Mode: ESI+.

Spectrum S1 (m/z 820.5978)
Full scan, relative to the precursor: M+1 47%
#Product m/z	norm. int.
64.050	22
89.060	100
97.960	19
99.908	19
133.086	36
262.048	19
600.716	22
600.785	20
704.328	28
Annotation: Low-mass fragments fit 133.086 C6H13O3+, 89.060 C4H9O2+. Often a marker: 133.086 (polyethylene glycol unit), 89.060 (polyethylene glycol unit); isomers are possible. No confident formula. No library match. It comes off at 0.6 min. CE 30.

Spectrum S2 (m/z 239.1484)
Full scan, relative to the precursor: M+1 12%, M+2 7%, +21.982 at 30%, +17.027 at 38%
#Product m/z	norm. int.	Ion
59.050	18	C3H7O+
89.060	100	C4H9O2+
105.034	17	C7H5O+
133.086	37	C6H13O3+
134.893	10
163.075	21
Annotation: Likely pentaethylene glycol, OCCOCCOCCOCCOCCO or a close isomer (C10H22O6, [M+H]+). Estimated probability 0.72. It comes off at 0.6 min. CE 30.
Chance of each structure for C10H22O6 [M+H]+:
  pentaethylene glycol, OCCOCCOCCOCCOCCO 0.32
  not listed 0.68

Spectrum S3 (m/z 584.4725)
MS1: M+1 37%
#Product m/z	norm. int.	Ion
87.044	9	C4H7O2+
89.060	100	C4H9O2+
133.086	65	C6H13O3+
177.112	18	C8H17O4+
222.186	8	C14H24NO+
308.037	8
326.233	9
496.393	8
Annotation: [M+NH4]+ of C30H62O9; a weak lead is CCCCCCCCCCCCCCOCCOCCOCCOCCOCCOCCOCCOCCO or something close to it. Estimated probability 0.52. It comes off at 0.6 min. CE 30.
Chance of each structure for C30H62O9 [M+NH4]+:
  CCCCCCCCCCCCCCOCCOCCOCCOCCOCCOCCOCCOCCO 0.35
  not listed 0.65

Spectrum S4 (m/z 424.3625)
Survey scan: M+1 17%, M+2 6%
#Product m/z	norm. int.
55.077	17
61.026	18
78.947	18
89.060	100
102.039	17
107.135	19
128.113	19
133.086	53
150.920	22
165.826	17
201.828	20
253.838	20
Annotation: [M+NH4]+ of C22H46O6; a weak lead is Laureth-5, CCCCCCCCCCCCOCCOCCOCCOCCOCCO or something close to it. Much of the strong signal is not assigned to this ion. It comes off at 0.6 min. CE 30.

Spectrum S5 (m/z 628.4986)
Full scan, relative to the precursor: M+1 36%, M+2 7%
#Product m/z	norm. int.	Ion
87.044	13	C4H7O2+
89.060	100	C4H9O2+
114.149	8
132.134	7
133.086	72	C6H13O3+
146.178	8
177.112	14	C8H17O4+
270.241	9
538.029	7
603.678	8
Annotation: [M+NH4]+ of C32H66O10; a weak lead is CCCCCCCCCCCCCCOCCOCCOCCOCCOCCOCCOCCOCCOCCO or something close to it. Estimated probability 0.52. It comes off at 0.6 min. CE 30.
Chance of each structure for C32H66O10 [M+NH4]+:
  CCCCCCCCCCCCCCOCCOCCOCCOCCOCCOCCOCCOCCOCCO 0.38
  not listed 0.62

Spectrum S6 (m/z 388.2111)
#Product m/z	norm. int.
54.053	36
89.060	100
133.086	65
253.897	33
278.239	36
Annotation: Tentative composition C22H30NO5+. Estimated probability 0.85. The spectrum may be mixed. It comes off at 0.6 min. CE 30.

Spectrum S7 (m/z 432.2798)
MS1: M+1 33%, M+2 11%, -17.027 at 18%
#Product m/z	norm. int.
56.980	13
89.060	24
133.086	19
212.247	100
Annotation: Tentative composition C18H42NO10+. Much of the strong signal is not assigned to this ion. It comes off at 0.5 min. CE 30.

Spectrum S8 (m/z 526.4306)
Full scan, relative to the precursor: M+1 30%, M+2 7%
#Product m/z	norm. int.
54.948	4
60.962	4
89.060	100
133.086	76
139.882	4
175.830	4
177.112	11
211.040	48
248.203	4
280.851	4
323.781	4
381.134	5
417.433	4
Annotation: Likely formula C27H56O8 ([M+NH4]+, ion C27H60NO8+). Estimated probability 0.89. It comes off at 0.5 min. CE 30.
Chance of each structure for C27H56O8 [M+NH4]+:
  CCCCCCCCCCCCCOCCOCCOCCOCCOCCOCCOCCO 0.24
  CC(C)CCCCCCCCCCOCCOCCOCCOCCOCCOCCOCCO 0.05
  not listed 0.71

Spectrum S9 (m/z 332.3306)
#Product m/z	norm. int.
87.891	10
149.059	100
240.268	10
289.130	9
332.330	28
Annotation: Tentative composition C23H42N+. Much of the strong signal is not assigned to this ion. The spectrum may be mixed. It comes off at 0.5 min. CE 30.

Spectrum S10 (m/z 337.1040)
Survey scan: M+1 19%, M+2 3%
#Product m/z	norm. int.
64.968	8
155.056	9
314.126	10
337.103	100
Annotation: Tentative composition C18H18NaO5+. Another ion of the same compound would help confirm this. It comes off at 0.5 min. CE 30.

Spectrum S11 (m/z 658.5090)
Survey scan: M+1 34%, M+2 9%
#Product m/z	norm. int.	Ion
87.044	5	C4H7O2+
89.060	100	C4H9O2+
111.015	4
133.086	57	C6H13O3+
146.121	5
155.878	5
177.112	13	C8H17O4+
187.152	4
196.873	4
212.069	19	C10H12O5+•
212.081	17
269.258	4
331.748	5
463.346	5
Annotation: Likely formula C33H68O11 ([M+NH4]+, ion C33H72NO11+). Estimated probability 0.75. It comes off at 0.5 min. CE 30.
Chance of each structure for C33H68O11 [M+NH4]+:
  C13-Alcohol-10-ethoxylate, CCCCCCCCCCCCCOCCOCCOCCOCCOCCOCCOCCOCCOCCOCCO 0.15
  CCCCCCCCCCCC(C)OCCOCCOCCOCCOCCOCCOCCOCCOCCOCCO 0.15
  CC(C)CCCCCCCCCCOCCOCCOCCOCCOCCOCCOCCOCCOCCOCCO 0.05
  not listed 0.65

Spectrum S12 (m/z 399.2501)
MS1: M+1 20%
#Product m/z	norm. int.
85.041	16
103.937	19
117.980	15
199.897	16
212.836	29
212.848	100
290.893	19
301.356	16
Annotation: Tentative composition C18H40O7P+. Much of the strong signal is not assigned to this ion. It comes off at 0.5 min. CE 30.

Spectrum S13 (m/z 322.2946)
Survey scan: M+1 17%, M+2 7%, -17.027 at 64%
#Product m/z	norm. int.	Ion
85.101	43	C6H13+
89.060	100
95.064	46
151.096	49	C6H15O4+
206.991	60
268.261	46
Annotation: Tentative composition C17H40NO4+. The call may need more than this one scan. Estimated probability 0.84. It comes off at 0.6 min. CE 30.
Chance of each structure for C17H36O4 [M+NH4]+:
  2-[2-(2-undecoxyethoxy)ethoxy]ethanol, CCCCCCCCCCCOCCOCCOCCO 0.51
  not listed 0.49

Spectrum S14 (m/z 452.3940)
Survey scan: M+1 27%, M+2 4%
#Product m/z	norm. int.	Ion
82.945	10
89.060	100
133.086	70
147.114	9
210.252	74
210.265	76
227.895	10
239.149	19	C10H23O6+
Annotation: Likely formula C24H50O6 ([M+NH4]+, ion C24H54NO6+). Estimated probability 0.87. It comes off at 0.6 min. CE 30.
Chance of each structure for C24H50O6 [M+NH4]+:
  CCCCCCCCCCCCCCOCCOCCOCCOCCOCCO 0.30
  not listed 0.70

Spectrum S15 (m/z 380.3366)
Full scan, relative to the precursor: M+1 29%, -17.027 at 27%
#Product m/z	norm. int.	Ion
53.002	24	C3HO+
73.004	22
89.060	100
117.154	21
133.086	36
138.962	20
195.123	29	C8H19O5+
215.791	25
278.697	21
284.697	22
296.355	25
349.934	23
Annotation: Likely 3,6,9,12-Tetraoxatetracosan-1-ol, CCCCCCCCCCCCOCCOCCOCCOCCO or a close isomer (C20H42O5, [M+NH4]+). Estimated probability 0.83. It comes off at 0.6 min. CE 30.
Chance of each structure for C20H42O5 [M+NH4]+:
  3,6,9,12-Tetraoxatetracosan-1-ol, CCCCCCCCCCCCOCCOCCOCCOCCO 0.83
  not listed 0.17

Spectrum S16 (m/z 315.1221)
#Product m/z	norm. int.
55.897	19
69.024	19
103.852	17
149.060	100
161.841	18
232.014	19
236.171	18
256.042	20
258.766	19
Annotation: Tentative composition C18H19O5+. Much of the strong signal is not assigned to this ion. The spectrum may be mixed. It comes off at 0.5 min. CE 30.

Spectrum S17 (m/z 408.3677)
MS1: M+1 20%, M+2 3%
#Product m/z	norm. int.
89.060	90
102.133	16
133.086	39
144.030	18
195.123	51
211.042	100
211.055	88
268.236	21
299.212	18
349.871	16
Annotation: Composition C22H50NO5+; not identified further. This scan alone may not settle the call. It comes off at 0.6 min. CE 30.

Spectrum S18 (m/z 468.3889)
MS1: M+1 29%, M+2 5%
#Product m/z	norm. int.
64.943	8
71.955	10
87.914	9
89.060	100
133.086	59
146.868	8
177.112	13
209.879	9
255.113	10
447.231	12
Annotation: Tentative composition C24H54NO7+. The call may need more than this one scan. Estimated probability 0.82. It comes off at 0.6 min. CE 30.
Chance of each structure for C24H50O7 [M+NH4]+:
  CCCCCCCCCCOCC(C)OCC(C)OCCOCCOCCOCCO (in silico) 0.11
  not listed 0.89

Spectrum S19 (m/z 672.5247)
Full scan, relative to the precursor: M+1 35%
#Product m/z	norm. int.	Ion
89.060	100	C4H9O2+
133.086	75	C6H13O3+
133.991	8
146.943	8
177.112	14	C8H17O4+
225.942	9
304.674	9
313.221	9
394.713	8
Annotation: Likely formula C34H70O11 ([M+NH4]+, ion C34H74NO11+). Estimated probability 0.88. It comes off at 0.6 min. CE 30.
Chance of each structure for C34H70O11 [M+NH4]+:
  CCCCCCCCCCCCCCOCCOCCOCCOCCOCCOCCOCCOCCOCCOCCO 0.28
  CCCCCCCCCCCCC(C)OCCOCCOCCOCCOCCOCCOCCOCCOCCOCCO (in silico) 0.05
  not listed 0.67

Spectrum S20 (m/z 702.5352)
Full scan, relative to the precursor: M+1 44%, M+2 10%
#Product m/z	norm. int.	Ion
58.967	5
89.060	100	C4H9O2+
130.087	6
133.086	62	C6H13O3+
150.867	6
177.112	16	C8H17O4+
209.025	7
217.138	5
352.678	5
363.213	5
428.746	6
486.504	6	C34H64N+
545.777	6
600.627	7
Annotation: [M+NH4]+ of C35H72O12; a weak lead is CCCCCCCCCCCCCOCCOCCOCCOCCOCCOCCOCCOCCOCCOCCOCCO or something close to it. Estimated probability 0.50. It comes off at 0.6 min. CE 30.
Chance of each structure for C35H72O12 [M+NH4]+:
  CCCCCCCCCCCCCOCCOCCOCCOCCOCCOCCOCCOCCOCCOCCOCCO 0.30
  CC(C)CCCCCCCCCCOCCOCCOCCOCCOCCOCCOCCOCCOCCOCCOCCO 0.03
  not listed 0.67

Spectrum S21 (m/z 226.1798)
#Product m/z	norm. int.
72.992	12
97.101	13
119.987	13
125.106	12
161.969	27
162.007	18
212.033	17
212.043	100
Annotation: Tentative composition C13H24NO2+. Much of the strong signal is not assigned to this ion. The spectrum may be mixed. It comes off at 0.5 min. CE 30.

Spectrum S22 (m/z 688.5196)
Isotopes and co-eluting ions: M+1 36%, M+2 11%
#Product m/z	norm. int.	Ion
87.044	11	C4H7O2+
89.060	100	C4H9O2+
133.086	67	C6H13O3+
177.112	12	C8H17O4+
305.357	9
Annotation: Likely formula C34H70O12 ([M+NH4]+, ion C34H74NO12+). Estimated probability 0.87. It comes off at 0.6 min. CE 30.
Chance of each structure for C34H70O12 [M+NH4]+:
  CCCCCCCCCCCCOCCOCCOCCOCCOCCOCCOCCOCCOCCOCCOCCO 0.19
  CCCCCCCCCCC(C)OCCOCCOCCOCCOCCOCCOCCOCCOCCOCCOCCO (in silico) 0.04
  not listed 0.77

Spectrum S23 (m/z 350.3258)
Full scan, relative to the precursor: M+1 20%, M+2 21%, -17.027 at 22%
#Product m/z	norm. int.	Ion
61.989	45
89.060	100
151.096	60	C6H15O4+
171.992	33
178.997	33
Annotation: [M+NH4]+ of C19H40O4; a weak lead is 2-[2-(2-tridecoxyethoxy)ethoxy]ethanol, CCCCCCCCCCCCCOCCOCCOCCO or something close to it. Estimated probability 0.52. It comes off at 0.6 min. CE 30.
Chance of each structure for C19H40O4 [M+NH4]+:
  2-[2-(2-tridecoxyethoxy)ethoxy]ethanol, CCCCCCCCCCCCCOCCOCCOCCO 0.52
  not listed 0.48

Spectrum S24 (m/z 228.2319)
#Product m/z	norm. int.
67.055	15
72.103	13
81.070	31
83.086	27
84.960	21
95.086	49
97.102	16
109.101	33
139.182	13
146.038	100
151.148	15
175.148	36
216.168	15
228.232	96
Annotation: Tentative composition C14H30NO+. The spectrum may be mixed. It comes off at 0.5 min. CE 30.

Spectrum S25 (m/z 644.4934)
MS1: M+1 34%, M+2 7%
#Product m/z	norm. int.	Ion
50.952	8
75.958	9
87.045	16	C4H7O2+
89.060	100	C4H9O2+
133.086	64	C6H13O3+
162.118	8
170.160	7
229.772	9
339.388	9
400.130	9
439.432	8
Annotation: Likely formula C32H66O11 ([M+NH4]+, ion C32H70NO11+). This scan alone may not settle the call. Estimated probability 0.84. It comes off at 0.6 min. CE 30.
Chance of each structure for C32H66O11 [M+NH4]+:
  CCCCCCCCCCCCOCCOCCOCCOCCOCCOCCOCCOCCOCCOCCO 0.30
  CC(C)CC(C)CC(CC(C)C)OCCOCCOCCOCCOCCOCCOCCOCCOCCOCCO 0.05
  CCCCCCCCCCC(C)OCCOCCOCCOCCOCCOCCOCCOCCOCCOCCO (in silico) 0.03
  not listed 0.62

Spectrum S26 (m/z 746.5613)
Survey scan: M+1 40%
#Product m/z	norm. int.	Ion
64.050	8
67.007	6
82.986	7
84.931	7
87.044	14	C4H7O2+
89.060	100	C4H9O2+
133.086	58	C6H13O3+
177.111	12	C8H17O4+
206.825	8
511.558	7
574.186	7
741.086	8
Annotation: [M+NH4]+ of C37H76O13; a weak lead is CCCCCCCCCCCCCOCCOCCOCCOCCOCCOCCOCCOCCOCCOCCOCCOCCO or something close to it. Estimated probability 0.52. It comes off at 0.6 min. CE 30.
Chance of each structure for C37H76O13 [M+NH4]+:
  CCCCCCCCCCCCCOCCOCCOCCOCCOCCOCCOCCOCCOCCOCCOCCOCCO 0.40
  CC(C)CCCCCCCCCCOCCOCCOCCOCCOCCOCCOCCOCCOCCOCCOCCOCCO 0.04
  not listed 0.56

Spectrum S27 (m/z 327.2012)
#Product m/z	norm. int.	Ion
89.060	100	C4H9O2+ from *CCOCCO
94.116	50
133.086	69	C6H13O3+ from *CCOCCOCCO
142.073	48
242.968	58
Annotation: [M+H]+ of C14H30O8, probably heptaethylene glycol, OCCOCCOCCOCCOCCOCCOCCO. Estimated probability 0.73. The spectrum may be mixed. It comes off at 0.6 min. CE 30.
Chance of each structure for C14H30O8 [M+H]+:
  heptaethylene glycol, OCCOCCOCCOCCOCCOCCOCCO 0.73
  not listed 0.27

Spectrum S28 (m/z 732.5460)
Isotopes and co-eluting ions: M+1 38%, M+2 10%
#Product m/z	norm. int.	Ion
58.956	11
89.060	100	C4H9O2+
102.039	14
114.072	13
133.086	50	C6H13O3+
190.001	11
213.914	52
289.095	11
334.324	11
440.175	11
455.543	14
Annotation: Likely formula C36H74O13 ([M+NH4]+, ion C36H78NO13+). Estimated probability 0.75. It comes off at 0.6 min. CE 30.
Chance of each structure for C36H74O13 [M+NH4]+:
  CCCCCCCCCCCCOCCOCCOCCOCCOCCOCCOCCOCCOCCOCCOCCOCCO 0.39
  CCCCCCCOCCOCCOCCOCCOCCOCCOCCOCCOCCOCCOCCOCCOCCCCC 0.04
  CCCCCCOCCOCCOCCOCCOCCOCCOCCOCCOCCOCCOCCOCCOCCCCCC 0.03
  CCCCCCCCOCCOCCOCCOCCOCCOCCOCCOCCOCCOCCOCCOCCOCCCC 0.03
  not listed 0.51

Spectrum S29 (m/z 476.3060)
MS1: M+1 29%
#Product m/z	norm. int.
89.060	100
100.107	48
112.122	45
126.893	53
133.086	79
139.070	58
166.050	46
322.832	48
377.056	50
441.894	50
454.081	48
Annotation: Tentative composition C20H46NO11+. Much of the strong signal is not assigned to this ion. It comes off at 0.6 min. CE 30.

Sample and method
Instrument: Thermo Q Exactive HF-X Orbitrap
Sample metadata: method: reversed phase C30, polarity switching; run type: pooled QC; sec fraction: QC Pool; material: Blood (plasma); chromatography: Reversed phase; Thermo Accucore C30 (150 x 2.1 mm, 2.6 µm); sample source: Plasma VLDL Fraction
Study: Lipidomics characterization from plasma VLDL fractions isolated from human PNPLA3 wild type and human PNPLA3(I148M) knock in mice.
